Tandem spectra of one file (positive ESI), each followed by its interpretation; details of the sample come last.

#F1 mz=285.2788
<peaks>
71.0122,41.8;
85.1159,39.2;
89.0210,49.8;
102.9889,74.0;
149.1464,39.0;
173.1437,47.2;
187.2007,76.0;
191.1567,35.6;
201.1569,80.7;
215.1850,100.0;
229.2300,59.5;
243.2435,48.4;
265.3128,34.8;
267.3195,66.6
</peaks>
Ion formula probably C18H37O2+. Observed at 40.8 min.

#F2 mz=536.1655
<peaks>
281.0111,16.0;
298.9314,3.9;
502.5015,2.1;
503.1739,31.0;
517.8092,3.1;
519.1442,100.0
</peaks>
Reads as siloxane background ion. This scan alone may not settle the call. Observed at 42.6 min.

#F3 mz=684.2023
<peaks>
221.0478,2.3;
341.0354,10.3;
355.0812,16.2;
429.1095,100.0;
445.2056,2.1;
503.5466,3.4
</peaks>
Reads as siloxane background ion. This scan alone may not settle the call. Observed at 42.0 min.

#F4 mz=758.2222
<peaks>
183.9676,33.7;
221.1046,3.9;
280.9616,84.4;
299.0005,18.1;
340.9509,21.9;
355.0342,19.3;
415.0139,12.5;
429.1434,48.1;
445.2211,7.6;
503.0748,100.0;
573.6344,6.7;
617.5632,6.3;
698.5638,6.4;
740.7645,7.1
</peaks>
Reads as siloxane background ion. This scan alone may not settle the call. Observed at 43.7 min.

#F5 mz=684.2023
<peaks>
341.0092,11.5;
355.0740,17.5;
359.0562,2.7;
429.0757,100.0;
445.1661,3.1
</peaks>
Reads as siloxane background ion. This scan alone may not settle the call. Observed at 44.0 min.

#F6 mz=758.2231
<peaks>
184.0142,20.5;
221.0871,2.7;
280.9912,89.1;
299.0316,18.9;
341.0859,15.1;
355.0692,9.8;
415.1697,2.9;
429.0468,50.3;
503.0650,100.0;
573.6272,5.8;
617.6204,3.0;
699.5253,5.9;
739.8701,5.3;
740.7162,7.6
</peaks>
Reads as siloxane background ion. This scan alone may not settle the call. Observed at 42.6 min.

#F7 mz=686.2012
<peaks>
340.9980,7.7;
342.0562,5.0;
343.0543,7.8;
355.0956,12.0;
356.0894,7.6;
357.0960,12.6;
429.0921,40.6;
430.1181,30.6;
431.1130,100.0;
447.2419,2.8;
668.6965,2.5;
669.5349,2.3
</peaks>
Reads as siloxane background ion. This scan alone may not settle the call. Observed at 43.8 min.

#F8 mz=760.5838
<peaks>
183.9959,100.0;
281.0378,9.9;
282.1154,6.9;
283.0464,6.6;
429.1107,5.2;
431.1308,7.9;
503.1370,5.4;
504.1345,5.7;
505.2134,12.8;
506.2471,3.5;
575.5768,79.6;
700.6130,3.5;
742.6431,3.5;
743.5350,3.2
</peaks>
Ion formula C42H83NO8P+; adduct and structure open. This scan alone may not settle the call. Observed at 46.5 min.

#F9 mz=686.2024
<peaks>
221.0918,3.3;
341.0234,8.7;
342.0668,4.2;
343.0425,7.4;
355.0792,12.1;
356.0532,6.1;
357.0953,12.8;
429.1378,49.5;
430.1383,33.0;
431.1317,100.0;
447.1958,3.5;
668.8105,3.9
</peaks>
Reads as siloxane background ion. This scan alone may not settle the call. Observed at 40.7 min.

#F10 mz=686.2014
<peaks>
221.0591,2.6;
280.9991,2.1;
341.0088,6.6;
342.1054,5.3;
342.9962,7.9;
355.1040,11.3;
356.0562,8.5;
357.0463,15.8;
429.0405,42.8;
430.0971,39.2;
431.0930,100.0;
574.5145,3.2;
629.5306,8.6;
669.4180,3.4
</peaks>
Reads as siloxane background ion. This scan alone may not settle the call. Observed at 41.7 min.

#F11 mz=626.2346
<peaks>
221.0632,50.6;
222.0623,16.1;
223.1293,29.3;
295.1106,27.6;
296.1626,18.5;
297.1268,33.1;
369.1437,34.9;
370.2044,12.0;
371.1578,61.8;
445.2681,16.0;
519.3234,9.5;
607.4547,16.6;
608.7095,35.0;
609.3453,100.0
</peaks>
Reads as siloxane background ion. This scan alone may not settle the call. Observed at 41.5 min.

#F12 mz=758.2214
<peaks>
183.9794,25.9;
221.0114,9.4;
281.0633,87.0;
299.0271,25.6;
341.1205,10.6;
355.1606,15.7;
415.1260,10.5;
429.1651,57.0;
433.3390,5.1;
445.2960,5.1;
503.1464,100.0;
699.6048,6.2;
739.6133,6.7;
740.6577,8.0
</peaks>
Reads as siloxane background ion. This scan alone may not settle the call. Observed at 41.5 min.

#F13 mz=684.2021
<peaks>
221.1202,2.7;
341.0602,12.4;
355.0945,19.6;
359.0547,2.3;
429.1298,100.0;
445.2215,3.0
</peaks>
Reads as siloxane background ion. This scan alone may not settle the call. Observed at 41.0 min.

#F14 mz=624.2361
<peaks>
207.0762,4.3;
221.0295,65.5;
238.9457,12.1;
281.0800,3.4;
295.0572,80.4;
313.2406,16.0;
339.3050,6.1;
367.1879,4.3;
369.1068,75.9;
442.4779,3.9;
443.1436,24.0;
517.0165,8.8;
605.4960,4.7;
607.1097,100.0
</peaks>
Reads as siloxane background ion. This scan alone may not settle the call. Observed at 41.0 min.

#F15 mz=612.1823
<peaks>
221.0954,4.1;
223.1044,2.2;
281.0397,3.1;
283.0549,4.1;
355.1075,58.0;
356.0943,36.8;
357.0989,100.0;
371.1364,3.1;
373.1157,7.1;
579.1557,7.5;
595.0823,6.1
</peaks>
Formula candidates: C29H30N3O12+, score 0.15. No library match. Observed at 42.0 min.

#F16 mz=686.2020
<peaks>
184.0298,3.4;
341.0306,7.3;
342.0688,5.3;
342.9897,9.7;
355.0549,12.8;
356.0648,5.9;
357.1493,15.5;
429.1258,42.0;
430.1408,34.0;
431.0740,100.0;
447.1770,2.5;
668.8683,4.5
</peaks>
Reads as siloxane background ion. This scan alone may not settle the call. Observed at 46.0 min.

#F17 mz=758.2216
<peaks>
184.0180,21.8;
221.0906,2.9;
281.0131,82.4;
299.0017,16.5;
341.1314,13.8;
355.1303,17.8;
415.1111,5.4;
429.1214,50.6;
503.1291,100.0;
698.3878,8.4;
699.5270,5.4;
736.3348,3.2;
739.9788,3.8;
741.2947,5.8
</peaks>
Reads as siloxane background ion. This scan alone may not settle the call. Observed at 40.4 min.

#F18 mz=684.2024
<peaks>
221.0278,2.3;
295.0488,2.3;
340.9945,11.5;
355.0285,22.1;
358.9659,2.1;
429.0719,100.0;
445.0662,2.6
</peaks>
Reads as siloxane background ion. This scan alone may not settle the call. Observed at 45.2 min.

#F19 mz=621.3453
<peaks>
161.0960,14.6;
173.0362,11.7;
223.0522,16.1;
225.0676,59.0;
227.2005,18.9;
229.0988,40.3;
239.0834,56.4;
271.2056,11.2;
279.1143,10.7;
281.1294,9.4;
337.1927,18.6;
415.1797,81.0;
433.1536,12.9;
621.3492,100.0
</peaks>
Formula candidates: C34H55O6P2+, score 0.50. The first would be C34H54O6P2 as [M+H]+. Under C34H55O6P2+: assigned ions: 415.1797 C20H33O5P2+, 337.1927 C19H30O3P+, 281.1294 C15H22O3P+, 279.1143 C15H20O3P+, 271.2056 C19H27O+, 239.0834 C12H16O3P+, 229.0988 C11H18O3P+, 227.2005 C14H27O2+, 225.0676 C11H14O3P+, 223.0522 C11H12O3P+, 173.0362 C7H10O3P+, 161.0960 C11H13O+. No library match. Observed at 44.1 min.

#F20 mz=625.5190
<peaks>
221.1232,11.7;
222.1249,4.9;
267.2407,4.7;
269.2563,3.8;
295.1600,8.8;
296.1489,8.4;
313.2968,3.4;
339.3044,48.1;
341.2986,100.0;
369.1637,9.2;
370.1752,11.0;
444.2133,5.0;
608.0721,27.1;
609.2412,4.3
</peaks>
Ion formula C41H69O4+; adduct and structure open. This scan alone may not settle the call. Much of the strong signal is not assigned to this ion. Observed at 46.4 min.

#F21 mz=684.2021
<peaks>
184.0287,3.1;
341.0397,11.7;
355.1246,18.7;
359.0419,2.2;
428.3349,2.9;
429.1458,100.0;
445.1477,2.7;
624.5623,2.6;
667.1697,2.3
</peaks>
Reads as siloxane background ion. This scan alone may not settle the call. Observed at 46.2 min.

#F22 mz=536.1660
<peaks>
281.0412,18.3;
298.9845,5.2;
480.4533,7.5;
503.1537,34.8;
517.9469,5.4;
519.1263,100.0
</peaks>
Reads as siloxane background ion. This scan alone may not settle the call. Observed at 40.3 min.

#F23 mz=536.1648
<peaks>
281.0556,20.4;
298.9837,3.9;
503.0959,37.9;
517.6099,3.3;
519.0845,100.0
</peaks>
Reads as siloxane background ion. This scan alone may not settle the call. Observed at 41.3 min.

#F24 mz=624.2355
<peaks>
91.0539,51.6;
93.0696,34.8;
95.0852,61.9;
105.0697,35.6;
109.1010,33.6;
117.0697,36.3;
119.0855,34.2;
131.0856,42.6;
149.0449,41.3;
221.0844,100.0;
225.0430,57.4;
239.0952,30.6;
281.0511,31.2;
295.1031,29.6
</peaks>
By mass alone: 131.0856 C10H11+, 119.0855 C9H11+, 117.0697 C9H9+, 109.1010 C8H13+, 105.0697 C8H9+, 95.0852 C7H11+, 93.0696 C7H9+, 91.0539 C7H7+. Often a marker: 91.0539 (benzyl or tropylium); isomers are possible. No formula scored well. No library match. Observed at 43.4 min.

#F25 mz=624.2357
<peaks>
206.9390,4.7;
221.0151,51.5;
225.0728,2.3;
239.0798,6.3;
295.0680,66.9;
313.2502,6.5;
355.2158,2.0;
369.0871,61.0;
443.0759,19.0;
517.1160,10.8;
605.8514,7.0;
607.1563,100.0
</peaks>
Reads as siloxane background ion. This scan alone may not settle the call. Observed at 42.4 min.

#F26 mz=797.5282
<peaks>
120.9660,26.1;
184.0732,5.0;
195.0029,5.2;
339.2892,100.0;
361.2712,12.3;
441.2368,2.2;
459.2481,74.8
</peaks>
Ion formula probably C42H79NaO10P+. Observed at 46.5 min.
Fragment ions: 195.0029: C3H9NaO6P+ | 339.2892: C21H39O3+ | 361.2712: C21H38NaO3+ | 459.2481: C21H41NaO7P+

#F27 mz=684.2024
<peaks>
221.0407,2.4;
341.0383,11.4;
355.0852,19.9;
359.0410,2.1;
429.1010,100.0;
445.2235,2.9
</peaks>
Reads as siloxane background ion. This scan alone may not settle the call. Observed at 43.0 min.

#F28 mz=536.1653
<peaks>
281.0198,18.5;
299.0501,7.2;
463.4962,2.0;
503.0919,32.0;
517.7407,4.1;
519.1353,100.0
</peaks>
Reads as siloxane background ion. This scan alone may not settle the call. Observed at 44.3 min.

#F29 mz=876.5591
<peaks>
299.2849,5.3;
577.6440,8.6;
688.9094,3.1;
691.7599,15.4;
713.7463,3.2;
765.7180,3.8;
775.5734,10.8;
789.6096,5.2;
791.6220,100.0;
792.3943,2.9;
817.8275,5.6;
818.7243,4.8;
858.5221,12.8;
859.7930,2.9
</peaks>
Ion formula probably C45H83NO13P+. Much of the strong signal is not assigned to this ion. Observed at 42.5 min.

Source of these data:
Sample origin: Homo sapiens
Acquired on: LTQ Orbitrap Velos
Method: lipidomics, positive mode
Material: Calu-3 2B4 cells
Time: 3 hours
Treatment: mock infection
Data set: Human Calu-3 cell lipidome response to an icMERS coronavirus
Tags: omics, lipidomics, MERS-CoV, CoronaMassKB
